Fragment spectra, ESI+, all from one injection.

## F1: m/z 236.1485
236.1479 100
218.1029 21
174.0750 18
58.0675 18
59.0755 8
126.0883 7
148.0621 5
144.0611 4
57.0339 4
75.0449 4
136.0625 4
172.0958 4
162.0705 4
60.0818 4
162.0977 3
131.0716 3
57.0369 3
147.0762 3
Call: Best ion formula, uncertain: C10H22NO5+. This spectrum alone may not be enough to confirm it. Elutes at 1.3 min.

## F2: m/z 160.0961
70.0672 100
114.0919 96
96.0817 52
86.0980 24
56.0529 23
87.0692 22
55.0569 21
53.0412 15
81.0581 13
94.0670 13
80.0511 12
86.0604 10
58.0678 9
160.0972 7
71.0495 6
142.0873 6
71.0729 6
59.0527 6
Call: The ion is C7H14NO3+. Some main peaks are unassigned, so the spectrum may be mixed. Elutes at 1.3 min.

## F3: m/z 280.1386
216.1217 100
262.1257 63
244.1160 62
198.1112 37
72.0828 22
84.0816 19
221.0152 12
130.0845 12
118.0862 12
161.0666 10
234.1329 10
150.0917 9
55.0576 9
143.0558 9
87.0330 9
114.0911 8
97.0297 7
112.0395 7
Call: Losses from the precursor: CH2O2 to 234.1329, C6H10O5 to 118.0862. Fragments with one fitting formula: 118.0862 C5H12NO2+, 112.0395 C5H6NO2+, 97.0297 C5H5O2+, 84.0816 C5H10N+. Possible markers: 84.0816 (lysine or pipecolate immonium). Elutes at 1.3 min.

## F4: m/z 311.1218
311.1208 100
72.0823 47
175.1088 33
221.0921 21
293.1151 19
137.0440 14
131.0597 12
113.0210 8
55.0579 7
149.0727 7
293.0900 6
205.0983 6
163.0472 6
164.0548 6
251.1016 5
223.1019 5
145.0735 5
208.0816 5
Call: C12H20N2NaO6+; most likely C12H20N2O6 as [M+Na]+. No structure assigned. Likely class: Diazines. This ion alone may not settle the call. Elutes at 1.4 min.
Peak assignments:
- m/z 113.0210 C3H6NaO3+ (C9H14N2O3 lost)
- m/z 131.0597 C8H7N2+ (C4H13NaO6 lost)
- m/z 137.0440 C4H9O5+ (C8H11N2NaO lost)
- m/z 145.0735 C7H10N2Na+ (C5H10O6 lost)
- m/z 163.0472 C6H8N2NaO2+ (C6H12O4 lost)
- m/z 164.0548 C5H10NO5+ (C7H10NNaO lost)
- m/z 205.0983 C11H13N2O2+ (CH7NaO4 lost)
- m/z 208.0816 C7H14NO6+ (C5H6NNa lost)
- m/z 221.0921 C11H13N2O3+ (CH7NaO3 lost)
- m/z 251.1016 C10H16N2NaO4+ (C2H4O2 lost)
- m/z 311.1208 C12H20N2NaO6+ (precursor)

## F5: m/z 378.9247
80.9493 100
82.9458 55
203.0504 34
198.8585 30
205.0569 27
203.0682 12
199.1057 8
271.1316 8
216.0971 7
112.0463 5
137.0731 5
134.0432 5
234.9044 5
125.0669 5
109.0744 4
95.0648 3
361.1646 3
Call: Likely inorganic or metal-containing ion. Elutes at 1.3 min.

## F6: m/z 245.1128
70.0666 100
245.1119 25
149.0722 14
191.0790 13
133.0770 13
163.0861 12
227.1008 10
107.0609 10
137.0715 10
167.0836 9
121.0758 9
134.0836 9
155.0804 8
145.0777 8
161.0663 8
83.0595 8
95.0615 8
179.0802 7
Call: Best ion formula, uncertain: C10H17N2O5+. Elutes at 1.3 min.

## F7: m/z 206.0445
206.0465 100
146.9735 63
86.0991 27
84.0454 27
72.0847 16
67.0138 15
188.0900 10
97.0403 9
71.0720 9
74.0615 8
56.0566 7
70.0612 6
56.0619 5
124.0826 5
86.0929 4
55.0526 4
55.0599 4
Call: Best ion formula, uncertain: C5H13NNaO4S+. This spectrum alone may not be enough to confirm it. Elutes at 1.3 min.
Structure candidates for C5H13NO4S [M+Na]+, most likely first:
- 50% choline sulfate, C[N+](C)(C)CCOS(=O)(=O)[O-]
- 50% something else
Peak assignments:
- m/z 84.0454 C4H6NO+ (CH7NaO3S lost)
- m/z 146.9735 C2H4NaO4S+ (C3H9N lost)
- m/z 206.0465 C5H13NNaO4S+ (precursor)

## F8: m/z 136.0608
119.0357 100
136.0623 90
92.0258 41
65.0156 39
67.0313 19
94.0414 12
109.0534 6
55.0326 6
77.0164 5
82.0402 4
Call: The ion is C5H6N5+. May be an in-source fragment. Elutes at 1.3 min.

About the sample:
Source given for the study: vinegar
Acquired on: Agilent 5977B,  TripleTOF5600
Material: commercial vinegar
Title: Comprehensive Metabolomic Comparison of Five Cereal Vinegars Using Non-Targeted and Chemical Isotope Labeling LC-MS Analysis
